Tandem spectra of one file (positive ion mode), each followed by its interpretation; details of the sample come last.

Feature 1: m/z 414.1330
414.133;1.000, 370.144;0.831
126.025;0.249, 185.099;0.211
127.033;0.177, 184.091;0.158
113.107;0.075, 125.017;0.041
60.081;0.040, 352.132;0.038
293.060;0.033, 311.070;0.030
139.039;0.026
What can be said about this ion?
Precursor loses CO2 to 370.144. Tentative formulas, best first: C17H24N3O7S+ (91% of fragment height). The first would be C17H23N3O7S as [M+H]+. Under C17H24N3O7S+: fragment formulas: 370.144 C16H24N3O5S+, 184.091 C8H14N3S+, 127.033 C5H7N2S+, 125.017 C5H5N2S+, 113.107 C6H13N2+, 60.081 C3H10N+. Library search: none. Observed at 91 s.

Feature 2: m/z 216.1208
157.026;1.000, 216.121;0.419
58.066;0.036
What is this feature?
Composition C8H19NNaO4+; not identified further. Another ion of the same compound would help confirm this. Observed at 94 s.

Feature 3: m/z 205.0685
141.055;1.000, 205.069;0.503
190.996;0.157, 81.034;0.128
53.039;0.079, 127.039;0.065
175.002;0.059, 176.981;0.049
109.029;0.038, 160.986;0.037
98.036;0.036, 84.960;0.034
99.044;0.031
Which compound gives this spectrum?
Composition C6H14NaO6+; not identified further. Another ion of the same compound would help confirm this. Much of the strong signal is not assigned to this ion. Observed at 98 s.

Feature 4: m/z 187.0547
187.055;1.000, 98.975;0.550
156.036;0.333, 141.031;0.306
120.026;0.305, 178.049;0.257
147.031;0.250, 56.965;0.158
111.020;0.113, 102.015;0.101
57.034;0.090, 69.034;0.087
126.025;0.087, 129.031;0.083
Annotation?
Low-mass fragments fit 69.034 C4H5O+, 57.034 C3H5O+. No formula scored well. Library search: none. Observed at 86 s.

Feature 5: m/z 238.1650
238.165;1.000 precursor, 70.065;0.351 C4H8N+ (loss of C6H16O5)
132.102;0.186 C6H14NO2+ (loss of C4H10O3), 114.142;0.032
What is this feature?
Ion C10H24NO5+, likely [M+H]+ of C10H23NO5; structure open. Estimated probability 0.83. Observed at 92 s.
Candidates for C10H23NO5 [M+H]+, with the chance of each: 28% OCCOCCNCCOCCOCCO; 3% COCN(CCOCCO)CCOCCO; 69% other

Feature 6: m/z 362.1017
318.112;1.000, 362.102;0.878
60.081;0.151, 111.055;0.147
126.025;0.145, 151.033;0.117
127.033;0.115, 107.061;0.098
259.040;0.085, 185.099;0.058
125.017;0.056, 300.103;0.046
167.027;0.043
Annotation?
Precursor loses CO2 to 318.112. Tentative formulas, best first: C13H20N3O7S+ (81% of fragment height). The first would be C13H19N3O7S as [M+H]+. Under C13H20N3O7S+: assigned ions: 318.112 C12H20N3O5S+, 259.040 C9H11N2O5S+, 185.099 C10H17OS+, 167.027 C7H7N2OS+, 151.033 C7H7N2S+, 127.033 C5H7N2S+, 125.017 C5H5N2S+, 111.055 C5H7N2O+, 107.061 C6H7N2+, 60.081 C3H10N+. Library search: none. Observed at 83 s.

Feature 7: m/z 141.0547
141.055;1.000 precursor, 53.039;0.467 C4H5+ (loss of C3H4O3)
81.034;0.415 C5H5O+ (loss of C2H4O2), 100.025;0.395
109.029;0.181 C6H5O2+ (loss of CH4O), 118.035;0.143
126.032;0.138 C6H6O3+•, 116.972;0.101
67.935;0.099, 98.036;0.093
117.966;0.080, 82.014;0.035
67.054;0.034 C5H7+ (loss of C2H2O3), 113.059;0.027 C6H9O2+ (loss of CO)
Annotation?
Tentative composition C7H9O3+. May be an in-source fragment. Estimated probability 0.71. Observed at 124 s.

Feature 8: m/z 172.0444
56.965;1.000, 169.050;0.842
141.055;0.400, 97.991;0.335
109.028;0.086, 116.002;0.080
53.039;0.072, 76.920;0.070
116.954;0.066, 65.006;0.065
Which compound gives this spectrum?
Low-mass fragments fit 53.039 C4H5+. No formula scored well. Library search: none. Observed at 92 s.

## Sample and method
Species: Camellia sinensis
Acquired on: Thermo Q-Exactive Focus
Material: dark tea leaves
Dataset: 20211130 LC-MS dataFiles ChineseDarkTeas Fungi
Keywords: Chinese dark teas, fungi
